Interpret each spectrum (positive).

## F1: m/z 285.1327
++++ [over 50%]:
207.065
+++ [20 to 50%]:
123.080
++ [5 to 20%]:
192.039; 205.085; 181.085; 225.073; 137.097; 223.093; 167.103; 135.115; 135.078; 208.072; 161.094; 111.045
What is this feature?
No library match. Formula: undetermined. Mass differences fit C6H10O5 to 123.080. Fragments with one fitting formula: 137.097 C9H13O+, 111.045 C6H7O2+. RT 203 s.

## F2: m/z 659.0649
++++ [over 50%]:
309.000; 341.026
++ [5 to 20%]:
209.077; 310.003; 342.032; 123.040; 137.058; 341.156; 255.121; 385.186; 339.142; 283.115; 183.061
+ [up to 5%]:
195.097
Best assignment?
[2M+Na]+ of C15H10O8; best candidate, uncertain: Lateropyrone, COC(=O)c1oc(=O)c2c(O)c3c(=O)cc(C)oc3cc2c1O. Class: Benzopyrans. This ion alone may not settle the call. RT 231 s.

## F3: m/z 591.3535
++++ [over 50%]:
269.190 [C19H25O+]
+++ [20 to 50%]:
411.291 [C27H39O3+]
++ [5 to 20%]:
270.192; 429.302 [C27H41O4+]; 353.248 [C24H33O2+]; 430.303; 412.295
+ [up to 5%]:
123.042; 173.131 [C13H17+]; 181.081; 251.178; 393.281; 237.111; 299.238
What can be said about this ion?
C33H51O9+; most likely C33H50O9 as [M+H]+. No structure assigned. Class: Steroids and steroid derivatives. RT 253 s.

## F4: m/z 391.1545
++++ [over 50%]:
225.091 [C15H13O2+]; 187.075 [C12H11O2+]; 199.074 [C13H11O2+]
+++ [20 to 50%]:
243.101 [C15H15O3+]; 175.075 [C11H11O2+]
++ [5 to 20%]:
215.108 [C14H15O2+]; 159.079 [C11H11O+]; 226.096; 213.090 [C14H13O2+]; 200.080; 197.096 [C14H13O+]; 147.079 [C10H11O+]; 217.087; 151.038 [C8H7O3+]
Annotation?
C24H23O5+; most likely C24H22O5 as [M+H]+. No structure assigned. RT 263 s.

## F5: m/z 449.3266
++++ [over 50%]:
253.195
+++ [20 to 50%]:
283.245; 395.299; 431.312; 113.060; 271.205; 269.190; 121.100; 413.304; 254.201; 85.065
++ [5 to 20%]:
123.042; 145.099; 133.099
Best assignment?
Best ion formula, uncertain: C27H45O5+. RT 274 s.

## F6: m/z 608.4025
++++ [over 50%]:
453.306 [C23H41N4O5+]; 194.117 [C11H16NO2+]; 481.304; 608.405 [C31H54N5O7+ precursor]
+++ [20 to 50%]:
454.316 [C25H44NO6+]; 157.094; 340.222 [C17H30N3O4+]; 271.165 [C13H23N2O4+]
++ [5 to 20%]:
482.307; 197.079; 123.044; 175.109 [C7H15N2O3+]; 255.121; 323.147
What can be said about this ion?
C31H54N5O7+; most likely C31H53N5O7 as [M+H]+. No structure assigned. Class: Peptidomimetics. RT 275 s.
Chance of each structure for C31H53N5O7 [M+H]+: CCC(C)C1N=C(O)C2CCCN2C(=O)C(CC(C)C)OC(=O)CCN=C(O)C(C)N(C)C(=O)C(C(C)CC)N(C)C1=O 0.16; CCC(C)C1NC(=O)C2CCCN2C(=O)C(C(C)CC)OC(=O)CCNC(=O)C(C)N(C)C(=O)C(C(C)CC)N(C)C1=O 0.09; other 0.75

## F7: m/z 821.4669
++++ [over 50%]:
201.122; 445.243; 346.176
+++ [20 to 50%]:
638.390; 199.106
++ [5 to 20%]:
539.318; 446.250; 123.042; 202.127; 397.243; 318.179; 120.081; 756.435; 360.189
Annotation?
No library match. Formula: undetermined. Fragments with one fitting formula: 120.081 C8H10N+. RT 293 s.

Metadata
Organism or sample type: Talaromyces minioluteus
Mass spectrometer: impact HD
Preparation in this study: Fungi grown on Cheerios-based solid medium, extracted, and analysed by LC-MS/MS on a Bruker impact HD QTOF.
This injection: material: fungal culture extract; medium: Cheerios-based medium
Dataset: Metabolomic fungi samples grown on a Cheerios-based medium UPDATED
